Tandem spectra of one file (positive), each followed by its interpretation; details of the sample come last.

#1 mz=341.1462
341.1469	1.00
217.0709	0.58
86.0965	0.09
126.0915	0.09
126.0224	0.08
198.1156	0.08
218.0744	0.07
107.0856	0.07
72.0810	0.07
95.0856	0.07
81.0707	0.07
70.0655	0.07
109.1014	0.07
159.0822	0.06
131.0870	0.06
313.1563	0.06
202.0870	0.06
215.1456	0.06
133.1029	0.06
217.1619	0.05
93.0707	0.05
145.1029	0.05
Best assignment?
Tentative composition C17H22N2NaO4+. A better scan would help confirm this. (p = 0.76). Observed at 183 s.
Annotated peaks: 70.0655 C4H8N+; 72.0810 C4H10N+; 81.0707 C6H9+; 86.0965 C5H12N+; 93.0707 C7H9+; 95.0856 C7H11+; 107.0856 C8H11+; 109.1014 C8H13+; 126.0915 C7H12NO+; 198.1156 C13H14N2+•; 202.0870 C12H12NO2+; 217.0709 C10H12NNaO3+•; 341.1469 C17H22N2NaO4+ precursor

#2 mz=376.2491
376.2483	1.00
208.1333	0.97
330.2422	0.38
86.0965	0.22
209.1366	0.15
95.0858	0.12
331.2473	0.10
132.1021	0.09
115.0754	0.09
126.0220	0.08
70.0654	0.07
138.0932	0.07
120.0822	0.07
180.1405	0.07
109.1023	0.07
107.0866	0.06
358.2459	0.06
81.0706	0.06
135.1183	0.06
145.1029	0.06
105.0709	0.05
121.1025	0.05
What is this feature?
Ion C22H34NO4+, likely [M+H]+ of C22H33NO4; structure open. (p = 0.90). Observed at 184 s.
Annotated peaks: 70.0654 C4H8N+; 81.0706 C6H9+; 86.0965 C5H12N+; 95.0858 C7H11+; 105.0709 C8H9+; 107.0866 C8H11+; 115.0754 C6H11O2+; 132.1021 C6H14NO2+; 208.1333 C12H18NO2+; 330.2422 C21H32NO2+ (CH2O2 lost); 376.2483 C22H34NO4+ precursor
Chance of each structure for C22H33NO4 [M+H]+: CC1(C(=O)O)CCCC2(C)C1CCC1(C)C3=C(CCC12)CN(CCO)C3=O (in silico): 0.12; CC1(C(=O)O)CCCC2(C)C1CCC1(C)C3=C(CCC12)C(=O)N(CCO)C3 (in silico): 0.03; other: 0.85

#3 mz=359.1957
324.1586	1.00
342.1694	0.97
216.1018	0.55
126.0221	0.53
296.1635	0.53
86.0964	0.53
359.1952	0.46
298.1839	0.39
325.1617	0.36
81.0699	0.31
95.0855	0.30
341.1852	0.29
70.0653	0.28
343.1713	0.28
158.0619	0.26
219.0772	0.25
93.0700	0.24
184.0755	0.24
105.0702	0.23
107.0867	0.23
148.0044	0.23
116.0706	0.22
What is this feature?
Ion formula C20H27N2O4+; adduct and structure open. A better scan would help confirm this. (p = 0.95). Observed at 184 s.
Annotated peaks: 70.0653 C4H8N+; 81.0699 C6H9+; 86.0964 C5H12N+; 93.0700 C7H9+; 95.0855 C7H11+; 105.0702 C8H9+; 116.0706 C5H10NO2+; 184.0755 C12H10NO+; 216.1018 C13H14NO2+; 219.0772 C11H11N2O3+; 296.1635 C19H22NO2+ (CH5NO2 lost); 324.1586 C20H22NO3+ (H2O + NH3 lost); 341.1852 C20H25N2O3+ (H2O lost); 342.1694 C20H24NO4+ (NH3 lost); 359.1952 C20H27N2O4+ precursor

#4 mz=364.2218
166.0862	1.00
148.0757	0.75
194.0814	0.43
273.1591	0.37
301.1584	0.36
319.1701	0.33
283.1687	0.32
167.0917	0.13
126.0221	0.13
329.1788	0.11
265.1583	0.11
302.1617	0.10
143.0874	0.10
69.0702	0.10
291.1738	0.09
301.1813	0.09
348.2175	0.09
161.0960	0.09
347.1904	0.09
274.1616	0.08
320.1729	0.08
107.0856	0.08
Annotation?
Tentative composition C19H30N3O4+. A better scan would help confirm this. (p = 0.77). Observed at 182 s.
Annotated peaks: 69.0702 C5H9+; 107.0856 C8H11+; 148.0757 C9H10NO+; 161.0960 C11H13O+; 166.0862 C9H12NO2+; 194.0814 C10H12NO3+; 265.1583 C17H19N3+•; 273.1591 C16H21N2O2+ (C3H9NO2 lost)

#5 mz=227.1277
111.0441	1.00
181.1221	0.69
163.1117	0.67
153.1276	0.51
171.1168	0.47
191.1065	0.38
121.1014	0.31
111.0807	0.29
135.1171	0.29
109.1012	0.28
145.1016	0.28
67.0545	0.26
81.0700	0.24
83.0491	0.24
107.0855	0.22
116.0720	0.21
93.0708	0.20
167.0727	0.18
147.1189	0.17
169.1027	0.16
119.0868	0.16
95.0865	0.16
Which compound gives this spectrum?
Precursor loses 2 H2O to 191.1065, CH2O2 to 181.1221, CH2O2 + H2O to 163.1117, C2H2O3 to 153.1276. Low-mass fragments fit 135.1171 C10H15+, 121.1014 C9H13+, 109.1012 C8H13+, 107.0855 C8H11+, 95.0865 C7H11+, 93.0708 C7H9+, 81.0700 C6H9+, 67.0545 C5H7+. Observed at 186 s.

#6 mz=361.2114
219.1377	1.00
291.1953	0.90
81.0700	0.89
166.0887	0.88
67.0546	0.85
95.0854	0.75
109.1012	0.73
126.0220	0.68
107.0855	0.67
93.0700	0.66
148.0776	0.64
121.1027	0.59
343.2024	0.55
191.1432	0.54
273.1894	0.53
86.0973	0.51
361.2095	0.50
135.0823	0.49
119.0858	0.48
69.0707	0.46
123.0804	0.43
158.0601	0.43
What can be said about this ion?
Tentative composition C20H29N2O4+. This ion alone may not settle the call. (p = 0.62). Observed at 183 s.
Annotated peaks: 67.0546 C5H7+; 69.0707 C5H9+; 81.0700 C6H9+; 86.0973 C5H12N+; 93.0700 C7H9+; 95.0854 C7H11+; 107.0855 C8H11+; 109.1012 C8H13+; 119.0858 C9H11+; 123.0804 C8H11O+; 158.0601 C10H8NO+; 191.1432 C13H19O+; 219.1377 C14H19O2+; 291.1953 C18H27O3+ (C2H2N2O lost); 343.2024 C20H27N2O3+ (H2O lost); 361.2095 C20H29N2O4+ precursor

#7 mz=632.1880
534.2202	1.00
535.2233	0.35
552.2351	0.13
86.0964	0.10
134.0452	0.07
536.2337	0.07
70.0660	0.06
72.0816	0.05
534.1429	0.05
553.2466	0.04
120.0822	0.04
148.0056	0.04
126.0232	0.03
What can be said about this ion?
Low-mass fragments fit 86.0964 C5H12N+, 72.0816 C4H10N+, 70.0660 C4H8N+. Observed at 186 s.

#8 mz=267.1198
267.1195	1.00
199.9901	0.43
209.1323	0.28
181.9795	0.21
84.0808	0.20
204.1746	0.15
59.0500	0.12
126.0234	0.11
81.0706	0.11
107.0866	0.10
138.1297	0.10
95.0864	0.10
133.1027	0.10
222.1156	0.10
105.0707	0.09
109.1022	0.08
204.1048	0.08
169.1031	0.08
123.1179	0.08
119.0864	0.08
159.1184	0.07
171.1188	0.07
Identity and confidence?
Low-mass fragments fit 123.1179 C9H15+, 109.1022 C8H13+, 107.0866 C8H11+, 105.0707 C8H9+, 95.0864 C7H11+, 84.0808 C5H10N+, 81.0706 C6H9+, 59.0500 C3H7O+. Observed at 185 s.

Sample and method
Sample origin: Mus musculus
Instrument: Q-Exactive
Preparation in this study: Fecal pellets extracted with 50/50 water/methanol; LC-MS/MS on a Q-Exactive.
Medium: high-fat diet
Treatment: room air control
Latitude and longitude as deposited: 32.84 N, 117.26 W
Setting: On counter
Extract: 50/50 water/methanol
Material: feces
Dose: 6 weeks
Time: collection 10
Cage: 7
Genotype: LDLR knockout
Data set: Mouse Fecal Metabolites
Tags: Mouse, Fecal, Feces
